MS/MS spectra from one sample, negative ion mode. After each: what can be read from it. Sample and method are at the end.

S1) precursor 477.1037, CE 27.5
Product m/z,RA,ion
59.0138,23,C2H3O2-
61.9883,14,
71.0138,9,C3H3O2-
85.0295,12,C4H5O2-
110.0006,6,
119.0502,6,C8H7O-
135.0449,6,C8H7O2-
139.0034,8,
164.9830,6,
165.9907,18,
166.9984,6,
179.0348,6,C9H7O4-
183.1027,20,C10H15O3-
253.1597,7,
271.0247,6,
297.1485,7,
299.0198,19,
300.0277,37,C15H8O7-•
314.0432,34,C16H10O7-•
315.0507,100,C16H11O7-
315.1433,10,
477.1038,91,precursor
Annotation: Tentative composition C22H21O12-. The call may need more than this one scan. Estimated probability 0.81.

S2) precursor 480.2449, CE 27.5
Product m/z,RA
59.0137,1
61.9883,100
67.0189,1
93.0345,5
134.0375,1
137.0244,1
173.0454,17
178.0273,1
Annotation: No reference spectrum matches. Candidate ion formulas, none certain: C21H38NO11- (score 0.84, explains 100%). Assuming C21H38NO11-: assigned ions: 173.0454 C7H9O5-, 93.0345 C6H5O-.

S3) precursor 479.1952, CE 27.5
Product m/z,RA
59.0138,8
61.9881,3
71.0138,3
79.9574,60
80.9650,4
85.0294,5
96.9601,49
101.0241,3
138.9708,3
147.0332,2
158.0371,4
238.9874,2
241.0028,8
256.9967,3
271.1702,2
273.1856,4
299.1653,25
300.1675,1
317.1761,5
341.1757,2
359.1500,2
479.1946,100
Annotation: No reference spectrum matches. No formula scored well. Low-mass fragments fit 85.0294 C4H5O2-, 71.0138 C3H3O2-, 59.0138 C2H3O2-.

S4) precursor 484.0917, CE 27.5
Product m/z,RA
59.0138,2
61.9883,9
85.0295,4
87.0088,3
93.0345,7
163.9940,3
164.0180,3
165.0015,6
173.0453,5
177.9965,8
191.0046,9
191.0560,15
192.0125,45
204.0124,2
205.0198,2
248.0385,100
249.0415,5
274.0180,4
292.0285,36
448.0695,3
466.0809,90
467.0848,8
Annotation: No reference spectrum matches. No formula scored well. Mass differences fit H2O to 466.0809. Low-mass fragments fit 93.0345 C6H5O-.

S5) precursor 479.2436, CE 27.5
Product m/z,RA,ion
109.0294,27,C6H5O2-
117.0346,15,C8H5O-
121.0294,9,C7H5O2-
122.0374,9,
123.0088,15,
124.0167,8,
133.0295,14,C8H5O2-
136.0165,33,C7H4O3-•
137.0245,30,C7H5O3-
151.0400,38,C8H7O3-
161.0243,17,C9H5O3-
162.0323,15,C9H6O3-•
163.0400,40,C9H7O3-
175.0400,9,C10H7O3-
177.0556,16,C10H9O3-
179.0349,34,C9H7O4-
341.1028,8,C19H17O6-
342.1104,100,
343.1148,8,
410.1730,46,
411.1797,11,
479.2435,59,precursor
Annotation: Ion C29H35O6-, likely [M-H]- of C29H36O6; structure open. Class: Furanoid lignans. Estimated probability 0.98.

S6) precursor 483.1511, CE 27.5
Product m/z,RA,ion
59.0132,4,C2H3O2-
78.9591,4,
81.0346,3,
83.0138,7,C4H3O2-
95.0503,6,C6H7O-
96.9602,32,
96.9694,9,
97.0296,3,
123.0453,8,C7H7O2-
125.0246,12,C6H5O3-
137.0246,3,
137.0608,9,C8H9O2-
167.0350,29,C8H7O4-
179.0350,6,C9H7O4-
193.0508,5,C10H9O4-
209.0455,100,C10H9O5-
210.0491,3,
221.0455,19,C11H9O5-
239.0560,10,C11H11O6-
329.0879,32,C14H17O9-
341.0877,15,C15H17O9-
483.1560,22,precursor
Annotation: Ion C22H27O12-, likely [M-H]- of C22H28O12; structure open. Estimated probability 0.85.

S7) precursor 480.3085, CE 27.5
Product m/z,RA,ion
78.9591,18,O3P-
152.9959,2,
168.0431,3,
224.0692,8,C7H15NO5P-
242.0800,2,
255.2329,100,C16H31O2-
256.2363,6,
480.3092,31,precursor
Annotation: Ion C23H47NO7P-, likely [M-H]- of C23H48NO7P; structure open. Class: Glycerophospholipids. Estimated probability 0.99.
Candidates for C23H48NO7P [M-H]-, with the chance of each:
  CCCCCCCCCCCCCCCC(=O)OCC(O)COP(=O)(O)OCCN(C)C: 0.30
  not listed: 0.70

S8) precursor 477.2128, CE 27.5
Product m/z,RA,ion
59.0138,7,C2H3O2-
61.9883,3,
71.0137,2,C3H3O2-
85.0295,1,C4H5O2-
89.0244,1,C3H5O3-
101.0244,1,C4H5O3-
113.0241,1,C5H5O3-
145.0295,5,C9H5O2-
163.0402,1,C9H7O3-
173.0240,2,
174.0322,14,C10H6O3-•
178.0273,1,
193.0503,1,C10H9O4-
206.0221,9,C10H6O5-•
213.0548,2,
297.1494,1,C19H21O3-
300.0287,1,
315.0510,1,
315.1601,15,C19H23O4-
316.1632,1,
357.1718,1,C21H25O5-
477.2127,100,precursor
Annotation: Tentative composition C25H33O9-. Estimated probability 0.83.

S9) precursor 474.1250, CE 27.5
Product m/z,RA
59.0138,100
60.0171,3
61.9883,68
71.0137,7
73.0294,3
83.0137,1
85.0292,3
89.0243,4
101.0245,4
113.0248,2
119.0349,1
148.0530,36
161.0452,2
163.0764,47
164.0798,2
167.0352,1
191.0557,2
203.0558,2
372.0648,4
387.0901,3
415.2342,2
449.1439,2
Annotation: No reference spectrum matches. No formula scored well. Low-mass fragments fit 71.0137 C3H3O2-, 59.0138 C2H3O2-.

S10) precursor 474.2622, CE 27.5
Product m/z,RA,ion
59.0137,1,
78.9590,100,O3P-
96.9696,8,H2O4P-
152.9958,17,C3H6O5P-
171.0064,17,C3H8O6P-
400.2265,1,
474.2624,62,precursor
Annotation: [M-H]- of C23H42NO7P; a weak lead is GP-NAE 18:3, CCC=CCC=CCC=CCCCCCCCC(=O)NCCOP(=O)(O)OCC(O)CO or something close to it. Class: Glycerophospholipids. Estimated probability 0.58.
Candidates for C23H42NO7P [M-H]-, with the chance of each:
  GP-NAE 18:3, CCC=CCC=CCC=CCCCCCCCC(=O)NCCOP(=O)(O)OCC(O)CO: 0.58
  CCC=CCC=CCC=CCCCCCCCC(=O)C(CN)OP(=O)(O)OCC(O)CO: 0.06
  not listed: 0.36

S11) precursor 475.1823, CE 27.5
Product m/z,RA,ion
57.0345,4,C3H5O-
59.0138,51,C2H3O2-
60.9931,5,CHO3-
61.9885,8,
71.0138,43,C3H3O2-
73.0295,21,C3H5O2-
83.0139,12,C4H3O2-
85.0295,30,C4H5O2-
88.9881,31,C2HO4-
89.0245,10,C3H5O3-
96.9600,7,
99.0091,6,C4H3O3-
101.0245,40,C4H5O3-
113.0245,17,C5H5O3-
125.0247,4,C6H5O3-
159.0296,5,C6H7O5-
161.0456,21,C6H9O5-
167.0348,7,C8H7O4-
191.0200,4,C6H7O7-
269.1032,52,C13H17O6-
415.1609,100,C19H27O10- loss of C2H4O2
416.1646,8,
Annotation: [M+CH3COO]- of C19H28O10; a weak lead is CC1OC(OCc2ccccc2)C(O)C(OC2OC(CO)C(O)C(O)C2O)C1O or something close to it. Estimated probability 0.51.

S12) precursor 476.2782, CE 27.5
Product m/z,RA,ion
78.9591,100,O3P-
96.9697,9,H2O4P-
152.9958,18,C3H6O5P-
171.0064,20,C3H8O6P-
402.2416,1,
476.2782,64,precursor
Annotation: Likely GP-NAE 18:2, CCCCCC=CCC=CCCCCCCCC(=O)NCCOP(=O)(O)OCC(O)CO or a close isomer (C23H44NO7P, [M-H]-). Class: Glycerophospholipids. Estimated probability 0.78.
Candidates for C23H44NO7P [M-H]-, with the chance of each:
  GP-NAE 18:2, CCCCCC=CCC=CCCCCCCCC(=O)NCCOP(=O)(O)OCC(O)CO: 0.78
  not listed: 0.22

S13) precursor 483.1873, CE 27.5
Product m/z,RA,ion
59.0138,100,C2H3O2-
61.9883,8,
71.0137,4,
85.0296,3,
89.0243,3,
93.0343,2,
96.9599,4,
101.0243,3,
113.0244,3,
137.0241,3,
161.0452,2,
173.0458,2,
191.0562,3,
255.0300,2,
271.0240,4,
300.0277,8,
301.0341,6,
327.0509,4,
379.1758,5,
397.1850,3,
439.2009,2,
447.0923,18,
Annotation: Tentative composition C23H31O11-. Estimated probability 0.58.

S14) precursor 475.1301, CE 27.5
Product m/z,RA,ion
71.0138,13,C3H3O2-
72.9931,3,
89.0245,3,
115.0037,40,C4H3O4-
132.9464,1,
133.0143,100,C4H5O5-
134.0175,1,
149.0455,2,
341.1089,1,
Annotation: Tentative composition C16H27O16-. Estimated probability 0.51.

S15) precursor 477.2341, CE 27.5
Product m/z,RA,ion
59.0138,100,C2H3O2-
61.9883,33,
71.0138,14,C3H3O2-
73.0295,3,
85.0296,6,C4H5O2-
89.0244,9,C3H5O3-
101.0244,11,C4H5O3-
113.0243,7,C5H5O3-
119.0350,2,
123.0453,4,
149.0245,8,C8H5O3-
150.0322,23,C8H6O3-•
151.0402,4,
152.0117,4,
161.0453,6,C6H9O5-
164.0481,3,
165.0556,14,C9H9O3-
167.0349,16,C8H7O4-
311.0773,17,
345.1552,17,C16H25O8-
391.2340,2,
417.2510,8,
Annotation: Tentative composition C22H37O11-. Estimated probability 0.87.

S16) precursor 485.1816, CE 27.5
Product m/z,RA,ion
59.0137,2,C2H3O2-
71.0137,2,C3H3O2-
85.0296,3,C4H5O2-
95.0141,2,C5H3O2-
97.0658,2,C6H9O-
107.0503,3,C7H7O-
121.0296,2,C7H5O2-
123.0085,3,
123.0450,4,C7H7O2-
136.0165,2,C7H4O3-•
139.0036,2,
149.0607,2,C9H9O2-
151.0398,4,C8H7O3-
151.0765,2,C9H11O2-
153.0191,2,C7H5O4-
177.0189,2,C9H5O4-
189.0555,2,C11H9O3-
361.1282,2,
388.1165,3,C20H20O8-•
441.1505,4,
467.1723,2,C26H27O8- loss of H2O
485.1814,100,precursor
Annotation: Tentative composition C26H29O9-. Estimated probability 0.89.

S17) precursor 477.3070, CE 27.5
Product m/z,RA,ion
59.0138,19,C2H3O2-
61.9882,2,
71.0137,14,C3H3O2-
73.0295,4,
87.0452,3,
89.0243,4,
101.0244,7,C4H5O3-
113.0243,9,C5H5O3-
161.0453,2,
179.1198,1,
201.1151,1,
239.2386,2,
251.2373,2,
255.2329,77,C16H31O2-
256.2350,6,
267.2325,3,
269.2484,100,C17H33O2-
270.2512,5,
279.2332,5,C18H31O2-
297.2433,16,C18H33O3-
313.2372,5,
317.0304,1,
Annotation: Tentative composition C24H45O9-. Estimated probability 0.82.

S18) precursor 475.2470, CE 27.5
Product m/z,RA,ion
59.0137,8,C2H3O2-
61.9883,36,
69.9484,9,
78.9591,100,O3P-
87.0452,4,
96.9697,7,H2O4P-
113.0616,2,
116.9291,2,
149.0247,2,
150.0688,5,
152.9960,18,C3H6O5P-
163.0764,36,C10H11O2-
171.0066,24,C3H8O6P-
209.0465,2,
277.2167,9,
279.2315,3,
283.0201,2,
284.0335,2,
299.0582,2,
471.6596,2,
Annotation: Tentative composition C23H40O8P-. Class: Glycerophospholipids. Estimated probability 0.65.

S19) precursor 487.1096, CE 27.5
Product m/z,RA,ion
59.0137,2,
71.0138,15,C3H3O2-
72.9930,4,
85.0298,1,
87.0083,1,
89.0245,3,
101.0245,3,
115.0037,41,C4H3O4-
119.0502,10,C8H7O-
127.0516,1,
128.0354,2,
133.0143,100,C4H5O5-
134.0182,1,
135.0459,1,
145.0142,5,C5H5O5-
145.0615,12,
146.0461,3,
149.0456,2,
163.0402,7,C9H7O3-
191.0563,15,C7H11O6-
193.0502,3,
353.0869,3,
Annotation: Tentative composition C20H23O14-. Estimated probability 0.51.

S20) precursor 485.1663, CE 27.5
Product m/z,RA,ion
59.0138,100,C2H3O2-
61.9882,5,
71.0137,5,C3H3O2-
73.0294,8,C3H5O2-
85.0294,8,C4H5O2-
89.0245,11,C3H5O3-
103.0038,18,C3H3O4-
107.0501,8,C7H7O-
111.0088,6,C5H3O3-
123.0452,7,C7H7O2-
131.0352,13,C5H7O4-
149.0456,63,C5H9O5-
151.0400,6,C8H7O3-
153.0196,9,C7H5O4-
191.0561,27,C7H11O6-
205.1234,11,C13H17O2-
223.1337,25,C13H19O3-
267.1238,7,C14H19O5-
361.1274,6,
387.1079,6,
388.1159,10,
399.1662,11,C19H27O9- loss of C3H2O3
Annotation: Ion C22H29O12-, likely [M-H]- of C22H30O12; structure open. Estimated probability 0.84.

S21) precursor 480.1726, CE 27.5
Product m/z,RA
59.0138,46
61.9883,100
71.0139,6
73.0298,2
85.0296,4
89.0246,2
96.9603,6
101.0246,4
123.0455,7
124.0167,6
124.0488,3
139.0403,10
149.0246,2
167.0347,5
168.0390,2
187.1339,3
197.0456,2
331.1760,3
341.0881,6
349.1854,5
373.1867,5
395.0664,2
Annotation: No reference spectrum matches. No formula scored well. Low-mass fragments fit 139.0403 C7H7O3-, 123.0455 C7H7O2-, 71.0139 C3H3O2-, 59.0138 C2H3O2-.

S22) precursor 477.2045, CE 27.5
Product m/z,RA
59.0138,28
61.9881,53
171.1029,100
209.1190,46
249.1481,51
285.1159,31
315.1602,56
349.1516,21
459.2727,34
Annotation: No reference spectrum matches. No formula scored well. Low-mass fragments fit 171.1029 C9H15O3-, 59.0138 C2H3O2-.

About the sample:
Organism listed for the study: Zanthoxylum armatum
Mass spectrometer: Q Exactive
Dataset: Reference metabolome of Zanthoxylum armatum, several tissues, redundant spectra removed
